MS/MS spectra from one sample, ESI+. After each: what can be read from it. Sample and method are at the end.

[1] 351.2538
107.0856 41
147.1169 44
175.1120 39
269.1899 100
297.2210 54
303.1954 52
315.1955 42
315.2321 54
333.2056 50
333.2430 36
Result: Ion formula probably C21H35O4+. (p = 0.57). RT 3.4 min.
Annotated peaks: 107.0856 C8H11+; 147.1169 C11H15+; 175.1120 C12H15O+; 269.1899 C19H25O+ loss of C2H10O3; 297.2210 C21H29O+ loss of 3 H2O; 303.1954 C19H27O3+ loss of C2H8O; 315.2321 C21H31O2+ loss of 2 H2O; 333.2430 C21H33O3+ loss of H2O
Candidates for C21H34O4 [M+H]+, with the chance of each: 3alpha,20alpha,21-Trihydroxy-5beta-pregnane-11-one, CC12CC(=O)C3C(CCC4CC(O)CCC43C)C1CCC2C(O)CO (13%); Pregnanetriolone, CC(O)C1(O)CCC2C3CCC4CC(O)CCC4(C)C3C(=O)CC21C (6%); none of these (81%)

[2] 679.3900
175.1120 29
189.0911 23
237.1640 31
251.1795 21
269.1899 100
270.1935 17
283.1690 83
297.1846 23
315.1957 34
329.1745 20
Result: Formula: undetermined. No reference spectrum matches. RT 3.4 min.

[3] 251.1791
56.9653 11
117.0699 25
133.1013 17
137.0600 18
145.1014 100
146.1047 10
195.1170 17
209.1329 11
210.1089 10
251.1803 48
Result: The ion is C19H23+. This scan alone may not settle the call. (p = 0.95). RT 3.4 min.
Annotated peaks: 117.0699 C9H9+; 133.1013 C10H13+; 145.1014 C11H13+; 195.1170 C15H15+ loss of C4H8; 209.1329 C16H17+ loss of C3H6; 251.1803 precursor

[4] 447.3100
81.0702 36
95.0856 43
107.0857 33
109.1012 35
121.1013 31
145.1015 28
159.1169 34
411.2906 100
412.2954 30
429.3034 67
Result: Precursor loses 2 H2O to 411.2906. By mass alone: 159.1169 C12H15+, 145.1015 C11H13+, 121.1013 C9H13+, 109.1012 C8H13+, 107.0857 C8H11+, 95.0856 C7H11+, 81.0702 C6H9+. Formula: undetermined. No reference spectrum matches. RT 3.4 min.

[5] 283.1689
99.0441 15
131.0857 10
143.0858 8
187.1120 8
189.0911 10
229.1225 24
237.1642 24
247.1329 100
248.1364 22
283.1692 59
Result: The ion is C19H23O2+. This scan alone may not settle the call. RT 3.4 min.

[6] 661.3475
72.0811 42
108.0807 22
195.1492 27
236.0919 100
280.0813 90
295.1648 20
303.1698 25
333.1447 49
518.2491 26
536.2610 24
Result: Ion formula probably C33H49N4O10+. This scan alone may not settle the call. (p = 0.66). RT 3.4 min.
Annotated peaks: 72.0811 C4H10N+; 108.0807 C7H10N+; 195.1492 C11H19N2O+; 236.0919 C12H14NO4+; 280.0813 C13H14NO6+; 295.1648 C15H23N2O4+; 303.1698 C17H23N2O3+; 333.1447 C17H21N2O5+; 518.2491 C26H36N3O8+; 536.2610 C26H38N3O9+

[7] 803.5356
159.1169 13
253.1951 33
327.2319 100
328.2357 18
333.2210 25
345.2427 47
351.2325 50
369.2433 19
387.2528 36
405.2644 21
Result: By mass alone: 159.1169 C12H15+. Formula: undetermined. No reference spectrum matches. RT 3.5 min.

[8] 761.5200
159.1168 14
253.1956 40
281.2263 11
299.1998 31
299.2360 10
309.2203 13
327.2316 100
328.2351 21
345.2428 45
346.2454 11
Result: Ion formula probably C44H73O10+. (p = 0.78). RT 3.5 min.
Annotated peaks: 159.1168 C12H15+; 253.1956 C19H25+; 281.2263 C21H29+; 299.1998 C20H27O2+; 299.2360 C21H31O+; 309.2203 C22H29O+; 327.2316 C22H31O2+; 345.2428 C22H33O3+
Candidates for C22H36O5 [2M+H]+, with the chance of each: Dinorhyocholic acid, CC(C(=O)O)C1CCC2C3C(O)C(O)C4CC(O)CCC4(C)C3CCC12C (30%); Dinoravicholic acid, CC(C(=O)O)C1C(O)CC2C3C(O)CC4CC(O)CCC4(C)C3CCC21C (11%); none of these (59%)

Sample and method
Organism: Rattus norvegicus
Instrument: Q Exactive
Material: feces
Study: ONR RatStudy
Tags: Sleep Deprivation
